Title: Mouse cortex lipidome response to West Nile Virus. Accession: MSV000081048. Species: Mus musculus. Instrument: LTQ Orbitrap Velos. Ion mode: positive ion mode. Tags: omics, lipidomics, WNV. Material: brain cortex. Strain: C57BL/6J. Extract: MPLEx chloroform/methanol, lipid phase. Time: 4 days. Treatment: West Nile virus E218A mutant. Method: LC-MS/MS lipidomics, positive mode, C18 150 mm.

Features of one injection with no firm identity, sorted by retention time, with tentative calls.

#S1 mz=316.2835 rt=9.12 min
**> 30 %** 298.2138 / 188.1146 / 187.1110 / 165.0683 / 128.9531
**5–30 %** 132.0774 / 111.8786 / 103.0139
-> Ion formula probably C18H38NO3+.

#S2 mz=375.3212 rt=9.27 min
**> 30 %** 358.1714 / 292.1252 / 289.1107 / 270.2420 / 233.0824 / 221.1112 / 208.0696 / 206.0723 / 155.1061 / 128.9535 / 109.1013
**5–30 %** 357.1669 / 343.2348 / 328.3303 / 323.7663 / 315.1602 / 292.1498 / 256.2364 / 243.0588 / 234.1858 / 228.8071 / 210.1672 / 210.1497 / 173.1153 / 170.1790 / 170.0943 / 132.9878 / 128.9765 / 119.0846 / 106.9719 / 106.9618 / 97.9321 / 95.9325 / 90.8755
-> Low-mass fragments fit 119.0846 C9H11+, 109.1013 C8H13+.

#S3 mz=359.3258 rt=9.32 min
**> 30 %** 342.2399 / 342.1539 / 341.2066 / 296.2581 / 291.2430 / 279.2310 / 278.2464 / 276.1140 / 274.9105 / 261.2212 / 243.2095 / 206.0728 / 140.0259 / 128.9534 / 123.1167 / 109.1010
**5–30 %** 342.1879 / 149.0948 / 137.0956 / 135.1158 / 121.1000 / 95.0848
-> Ion formula probably C20H43N2O3+. A better scan would help confirm this. Some main peaks are unassigned, so the spectrum may be mixed.

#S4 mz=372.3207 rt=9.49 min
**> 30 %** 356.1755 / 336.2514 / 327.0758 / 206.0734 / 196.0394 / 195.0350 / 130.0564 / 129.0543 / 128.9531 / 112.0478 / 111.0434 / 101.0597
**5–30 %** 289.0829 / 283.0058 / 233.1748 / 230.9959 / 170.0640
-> Low-mass fragments fit 129.0543 C6H9O3+, 101.0597 C5H9O2+.

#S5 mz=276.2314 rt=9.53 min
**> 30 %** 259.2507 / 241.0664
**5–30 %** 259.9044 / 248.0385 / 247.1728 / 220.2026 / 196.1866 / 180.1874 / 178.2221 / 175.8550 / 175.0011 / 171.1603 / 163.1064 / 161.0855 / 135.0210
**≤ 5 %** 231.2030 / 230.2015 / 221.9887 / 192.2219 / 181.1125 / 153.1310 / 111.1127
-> The ion is C18H30NO+. A better scan would help confirm this. Some main peaks are unassigned, so the spectrum may be mixed.

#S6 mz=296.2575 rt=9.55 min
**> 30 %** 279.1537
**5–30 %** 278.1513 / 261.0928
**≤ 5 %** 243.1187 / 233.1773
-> Ion formula probably C18H34NO2+. Another ion of the same compound would help confirm this. Some main peaks are unassigned, so the spectrum may be mixed.

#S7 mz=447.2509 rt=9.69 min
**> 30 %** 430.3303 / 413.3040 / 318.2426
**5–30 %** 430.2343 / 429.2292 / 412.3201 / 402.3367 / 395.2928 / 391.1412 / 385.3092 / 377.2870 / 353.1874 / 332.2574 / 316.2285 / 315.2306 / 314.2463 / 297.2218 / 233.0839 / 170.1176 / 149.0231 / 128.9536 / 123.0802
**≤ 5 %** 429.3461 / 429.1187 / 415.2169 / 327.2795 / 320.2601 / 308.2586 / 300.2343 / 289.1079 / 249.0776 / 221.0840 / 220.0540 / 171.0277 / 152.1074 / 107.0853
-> Low-mass fragments fit 170.1176 C9H16NO2+, 123.0802 C8H11O+.

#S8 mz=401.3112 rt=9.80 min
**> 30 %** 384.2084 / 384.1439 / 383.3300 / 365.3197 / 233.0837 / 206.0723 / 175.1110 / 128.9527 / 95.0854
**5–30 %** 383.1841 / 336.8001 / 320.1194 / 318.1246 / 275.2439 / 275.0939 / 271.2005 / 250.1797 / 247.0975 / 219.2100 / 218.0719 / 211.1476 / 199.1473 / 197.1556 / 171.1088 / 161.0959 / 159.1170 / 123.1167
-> Low-mass fragments fit 159.1170 C12H15+, 123.1167 C9H15+, 95.0854 C7H11+.

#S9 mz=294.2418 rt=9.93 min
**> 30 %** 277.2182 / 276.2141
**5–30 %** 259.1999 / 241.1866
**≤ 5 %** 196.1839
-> Ion formula probably C18H32NO2+.

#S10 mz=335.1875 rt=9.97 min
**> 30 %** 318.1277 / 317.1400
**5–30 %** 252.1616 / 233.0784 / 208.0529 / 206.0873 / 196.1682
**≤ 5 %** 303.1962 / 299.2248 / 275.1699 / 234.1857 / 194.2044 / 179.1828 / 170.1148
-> The ion is C19H28ClN2O+. A better scan would help confirm this. Some main peaks are unassigned, so the spectrum may be mixed.

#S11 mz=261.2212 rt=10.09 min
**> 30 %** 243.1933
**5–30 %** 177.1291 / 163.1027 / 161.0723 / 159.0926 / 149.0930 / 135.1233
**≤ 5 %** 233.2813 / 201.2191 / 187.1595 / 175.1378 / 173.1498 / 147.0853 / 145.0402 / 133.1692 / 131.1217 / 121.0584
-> The ion is C18H29O+. A better scan would help confirm this. Some main peaks are unassigned, so the spectrum may be mixed.

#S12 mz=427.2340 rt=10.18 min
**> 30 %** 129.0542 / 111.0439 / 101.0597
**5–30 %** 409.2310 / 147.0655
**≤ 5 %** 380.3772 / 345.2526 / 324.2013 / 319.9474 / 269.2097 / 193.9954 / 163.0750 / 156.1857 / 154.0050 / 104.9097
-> Low-mass fragments fit 111.0439 C6H7O2+, 101.0597 C5H9O2+. Tentative formulas, best first: C21H36N2O5P+ 0.08.

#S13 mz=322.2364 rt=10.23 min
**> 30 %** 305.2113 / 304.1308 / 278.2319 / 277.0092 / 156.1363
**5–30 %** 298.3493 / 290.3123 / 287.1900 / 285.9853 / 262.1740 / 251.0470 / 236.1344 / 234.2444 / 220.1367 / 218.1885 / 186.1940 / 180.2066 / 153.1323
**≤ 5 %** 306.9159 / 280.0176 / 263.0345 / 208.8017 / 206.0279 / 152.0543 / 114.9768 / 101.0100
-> The ion is C19H32NO3+. Some main peaks are unassigned, so the spectrum may be mixed.

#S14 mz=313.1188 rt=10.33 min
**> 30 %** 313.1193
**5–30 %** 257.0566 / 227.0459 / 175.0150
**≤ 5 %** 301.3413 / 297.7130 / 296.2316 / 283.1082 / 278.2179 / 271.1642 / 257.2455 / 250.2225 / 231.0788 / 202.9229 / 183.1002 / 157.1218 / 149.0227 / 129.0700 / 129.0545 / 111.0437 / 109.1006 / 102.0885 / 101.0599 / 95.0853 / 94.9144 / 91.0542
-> Losses from the precursor: C4H8 to 257.0566. Low-mass fragments fit 129.0545 C6H9O3+, 109.1006 C8H13+, 101.0599 C5H9O2+, 95.0853 C7H11+, 91.0542 C7H7+. Tentative formulas, best first: C15H22O5P+ 0.46.

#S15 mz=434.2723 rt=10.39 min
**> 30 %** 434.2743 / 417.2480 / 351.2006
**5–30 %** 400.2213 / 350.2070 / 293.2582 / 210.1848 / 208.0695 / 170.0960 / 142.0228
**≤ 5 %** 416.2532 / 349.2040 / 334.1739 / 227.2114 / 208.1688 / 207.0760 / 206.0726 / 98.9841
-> Losses from the precursor: NH3 to 417.2480. Low-mass fragments fit 170.0960 C12H12N+.
